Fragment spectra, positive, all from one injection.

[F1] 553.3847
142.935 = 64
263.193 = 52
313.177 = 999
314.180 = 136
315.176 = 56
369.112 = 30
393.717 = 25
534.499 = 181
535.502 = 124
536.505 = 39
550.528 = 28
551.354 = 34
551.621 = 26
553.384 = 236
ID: [M+Na]+ of C33H54O5; a weak lead is vitamin e succinate, Cc1c(C)c2c(c(C)c1OC(=O)CCC(=O)O)CCC(C)(CCCC(C)CCCC(C)CCCC(C)C)O2 or something close to it. A better scan would help confirm this. RT 14.3 min.
Structure candidates for C33H54O5 [M+Na]+, most likely first: vitamin e succinate, Cc1c(C)c2c(c(C)c1OC(=O)CCC(=O)O)CCC(C)(CCCC(C)CCCC(C)CCCC(C)C)O2 0.54; none of these 0.46

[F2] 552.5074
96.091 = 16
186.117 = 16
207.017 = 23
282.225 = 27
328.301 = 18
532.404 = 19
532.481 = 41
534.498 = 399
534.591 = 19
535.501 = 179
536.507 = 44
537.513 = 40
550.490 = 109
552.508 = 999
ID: Tentative composition C33H66N3O3+. RT 13.7 min.

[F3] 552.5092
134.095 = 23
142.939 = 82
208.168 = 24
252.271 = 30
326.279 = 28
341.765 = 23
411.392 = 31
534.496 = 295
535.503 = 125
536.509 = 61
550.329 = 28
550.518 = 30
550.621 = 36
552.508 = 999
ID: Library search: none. Formula candidates: C33H66N3O3+ (score 0.30, explains 45%). Precursor loses H2O to 534.496. RT 14.2 min.

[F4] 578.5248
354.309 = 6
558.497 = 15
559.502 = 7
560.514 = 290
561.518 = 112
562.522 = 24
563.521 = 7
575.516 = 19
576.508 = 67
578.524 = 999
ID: Likely inorganic or metal-containing ion. RT 13.7 min.

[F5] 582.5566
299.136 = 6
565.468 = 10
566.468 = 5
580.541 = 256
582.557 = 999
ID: Likely inorganic or metal-containing ion. RT 13.6 min.

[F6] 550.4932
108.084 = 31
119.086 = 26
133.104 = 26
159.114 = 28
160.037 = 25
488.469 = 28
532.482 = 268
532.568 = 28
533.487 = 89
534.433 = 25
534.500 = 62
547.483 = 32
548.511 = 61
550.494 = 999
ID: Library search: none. Formula candidates: C33H64N3O3+ (score 0.44, explains 44%). Precursor loses H2O to 532.482. Low-mass fragments fit 119.086 C9H11+. RT 13.6 min.

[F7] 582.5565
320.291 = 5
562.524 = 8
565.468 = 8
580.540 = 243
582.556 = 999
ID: Likely inorganic or metal-containing ion. A better scan would help confirm this. RT 13.6 min.

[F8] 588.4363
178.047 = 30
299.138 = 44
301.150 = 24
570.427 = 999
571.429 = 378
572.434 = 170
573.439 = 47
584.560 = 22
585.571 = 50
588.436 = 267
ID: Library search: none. Formula candidates: C34H58N3O5+ (score 0.57, explains 51%). If right, neutral C34H57N3O5, [M+H]+. Precursor loses H2O to 570.427. RT 13.6 min.

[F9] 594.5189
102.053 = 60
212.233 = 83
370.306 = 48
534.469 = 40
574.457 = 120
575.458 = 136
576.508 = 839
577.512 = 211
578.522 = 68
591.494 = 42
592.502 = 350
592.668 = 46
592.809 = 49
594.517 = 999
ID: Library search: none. Formula candidates: C35H68N3O4+ (score 0.29, explains 65%). Precursor loses H2O to 576.508. RT 13.8 min.

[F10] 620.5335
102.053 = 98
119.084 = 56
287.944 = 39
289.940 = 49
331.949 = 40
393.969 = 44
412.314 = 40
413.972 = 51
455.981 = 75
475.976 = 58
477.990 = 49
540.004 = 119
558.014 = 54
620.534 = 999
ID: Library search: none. No formula scored well. Low-mass fragments fit 119.084 C9H11+. RT 14.4 min.

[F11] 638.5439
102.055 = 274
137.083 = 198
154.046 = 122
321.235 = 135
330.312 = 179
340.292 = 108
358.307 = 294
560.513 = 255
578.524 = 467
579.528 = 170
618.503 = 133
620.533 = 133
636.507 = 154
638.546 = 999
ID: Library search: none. No formula scored well. Precursor loses H2O to 620.533, C2H4O2 to 578.524. Low-mass fragments fit 102.055 C4H8NO2+. RT 14.0 min.

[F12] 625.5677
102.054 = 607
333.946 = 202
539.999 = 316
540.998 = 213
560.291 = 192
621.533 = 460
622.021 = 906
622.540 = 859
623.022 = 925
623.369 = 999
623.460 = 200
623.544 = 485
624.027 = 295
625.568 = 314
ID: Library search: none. No formula scored well. Low-mass fragments fit 102.054 C4H8NO2+. RT 14.5 min.

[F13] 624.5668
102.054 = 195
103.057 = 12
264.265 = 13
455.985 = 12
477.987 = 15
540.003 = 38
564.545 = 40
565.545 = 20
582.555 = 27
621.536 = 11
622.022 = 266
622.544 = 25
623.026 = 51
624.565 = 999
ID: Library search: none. No formula scored well. Precursor loses C2H2O to 582.555, C2H4O2 to 564.545. Low-mass fragments fit 102.054 C4H8NO2+. RT 13.8 min.

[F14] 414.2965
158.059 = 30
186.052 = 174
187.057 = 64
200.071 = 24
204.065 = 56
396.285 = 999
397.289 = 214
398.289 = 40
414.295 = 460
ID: Tentative composition C26H40NO3+. A better scan would help confirm this. RT 13.8 min.

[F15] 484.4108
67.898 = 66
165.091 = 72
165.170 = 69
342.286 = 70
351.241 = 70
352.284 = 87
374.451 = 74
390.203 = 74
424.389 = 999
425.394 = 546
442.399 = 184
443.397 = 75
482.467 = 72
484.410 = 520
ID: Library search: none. No formula scored well. Precursor loses C2H2O to 442.399, C2H4O2 to 424.389. Low-mass fragments fit 165.091 C10H13O2+. RT 14.1 min.

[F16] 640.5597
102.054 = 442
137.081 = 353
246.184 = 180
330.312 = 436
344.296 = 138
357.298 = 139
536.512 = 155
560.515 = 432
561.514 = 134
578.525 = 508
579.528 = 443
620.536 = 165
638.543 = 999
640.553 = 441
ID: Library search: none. No formula scored well. Low-mass fragments fit 102.054 C4H8NO2+. RT 14.1 min.

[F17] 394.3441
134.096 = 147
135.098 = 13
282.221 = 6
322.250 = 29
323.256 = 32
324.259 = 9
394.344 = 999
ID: [M+H]+ of C28H43N, probably DODPA, CC(C)(C)CC(C)(C)c1ccc(Nc2ccc(C(C)(C)CC(C)(C)C)cc2)cc1. RT 14.1 min.
Structure candidates for C28H43N [M+H]+, most likely first: DODPA, CC(C)(C)CC(C)(C)c1ccc(Nc2ccc(C(C)(C)CC(C)(C)C)cc2)cc1 0.71; CCCCCC(C)(C)c1ccc(Nc2ccc(C(C)(C)CCCCC)cc2)cc1 0.12; CCC(C)(C)C(C)(C)c1ccc(Nc2ccc(C(C)(C)C(C)(C)CC)cc2)cc1 0.04; none of these 0.13

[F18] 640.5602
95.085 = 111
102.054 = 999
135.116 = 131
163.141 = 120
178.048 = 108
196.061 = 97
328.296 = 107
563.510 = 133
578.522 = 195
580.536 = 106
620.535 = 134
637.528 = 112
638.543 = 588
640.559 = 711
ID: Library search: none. No formula scored well. Precursor loses C2H4O2 to 580.536. Low-mass fragments fit 135.116 C10H15+, 102.054 C4H8NO2+, 95.085 C7H11+. RT 14.2 min.

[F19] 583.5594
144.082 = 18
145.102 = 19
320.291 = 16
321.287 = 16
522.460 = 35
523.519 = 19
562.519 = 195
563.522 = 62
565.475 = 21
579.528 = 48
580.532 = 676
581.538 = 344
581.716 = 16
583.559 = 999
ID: Likely inorganic or metal-containing ion. RT 13.8 min.

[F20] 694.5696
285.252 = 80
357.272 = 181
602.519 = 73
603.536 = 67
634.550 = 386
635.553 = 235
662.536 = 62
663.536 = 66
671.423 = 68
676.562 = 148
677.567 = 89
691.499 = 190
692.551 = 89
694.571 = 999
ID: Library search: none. No formula scored well. Precursor loses C2H4O2 to 634.550. RT 14.0 min.

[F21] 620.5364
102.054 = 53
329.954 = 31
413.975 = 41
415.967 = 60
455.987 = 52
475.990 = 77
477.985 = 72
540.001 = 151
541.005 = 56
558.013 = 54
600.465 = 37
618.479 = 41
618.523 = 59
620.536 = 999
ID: Likely inorganic or metal-containing ion. A better scan would help confirm this. RT 13.6 min.

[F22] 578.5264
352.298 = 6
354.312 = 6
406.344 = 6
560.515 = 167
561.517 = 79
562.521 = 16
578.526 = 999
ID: Likely inorganic or metal-containing ion. RT 14.2 min.

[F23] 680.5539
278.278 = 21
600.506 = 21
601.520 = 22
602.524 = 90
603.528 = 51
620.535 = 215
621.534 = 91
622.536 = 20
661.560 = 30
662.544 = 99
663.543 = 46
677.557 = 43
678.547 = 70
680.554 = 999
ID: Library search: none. Formula candidates: C39H74N3O6+ (score 0.08, explains 58%). Precursor loses H2O to 662.544, C2H4O2 to 620.535. RT 13.7 min.

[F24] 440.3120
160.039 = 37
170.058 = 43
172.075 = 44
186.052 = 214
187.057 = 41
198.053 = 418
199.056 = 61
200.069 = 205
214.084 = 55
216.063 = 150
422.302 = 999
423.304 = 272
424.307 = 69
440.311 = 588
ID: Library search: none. Formula candidates: C26H43NNaO3+ (score 0.09, explains 75%). Precursor loses H2O to 422.302. RT 13.9 min.

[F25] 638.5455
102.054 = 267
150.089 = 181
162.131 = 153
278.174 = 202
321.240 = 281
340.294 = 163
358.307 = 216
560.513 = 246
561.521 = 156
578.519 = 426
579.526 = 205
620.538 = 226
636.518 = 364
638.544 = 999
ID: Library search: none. No formula scored well. Low-mass fragments fit 102.054 C4H8NO2+. RT 14.0 min.

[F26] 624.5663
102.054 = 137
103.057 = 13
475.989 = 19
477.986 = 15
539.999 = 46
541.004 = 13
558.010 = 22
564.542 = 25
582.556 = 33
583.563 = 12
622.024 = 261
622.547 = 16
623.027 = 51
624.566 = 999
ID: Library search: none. No formula scored well. Precursor loses C2H2O to 582.556. Low-mass fragments fit 102.054 C4H8NO2+. RT 13.8 min.

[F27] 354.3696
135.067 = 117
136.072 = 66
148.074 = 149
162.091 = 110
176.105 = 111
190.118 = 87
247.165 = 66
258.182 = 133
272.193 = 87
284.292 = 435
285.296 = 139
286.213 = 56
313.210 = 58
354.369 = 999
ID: The ion is C23H48NO+. A better scan would help confirm this. RT 13.8 min.

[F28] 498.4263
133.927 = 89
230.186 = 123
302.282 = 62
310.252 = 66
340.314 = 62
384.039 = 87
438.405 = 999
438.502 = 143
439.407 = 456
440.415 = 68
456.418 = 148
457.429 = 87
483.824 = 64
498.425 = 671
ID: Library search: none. No formula scored well. Precursor loses C2H4O2 to 438.405. RT 14.5 min.

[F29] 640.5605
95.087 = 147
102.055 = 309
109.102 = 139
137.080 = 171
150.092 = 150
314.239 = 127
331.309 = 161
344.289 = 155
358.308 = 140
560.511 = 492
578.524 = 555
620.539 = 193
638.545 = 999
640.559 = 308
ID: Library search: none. No formula scored well. Low-mass fragments fit 102.055 C4H8NO2+. RT 14.1 min.

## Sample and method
The study covers: Homo sapiens, Rattus norvegicus
MS platform: maXis
Preparation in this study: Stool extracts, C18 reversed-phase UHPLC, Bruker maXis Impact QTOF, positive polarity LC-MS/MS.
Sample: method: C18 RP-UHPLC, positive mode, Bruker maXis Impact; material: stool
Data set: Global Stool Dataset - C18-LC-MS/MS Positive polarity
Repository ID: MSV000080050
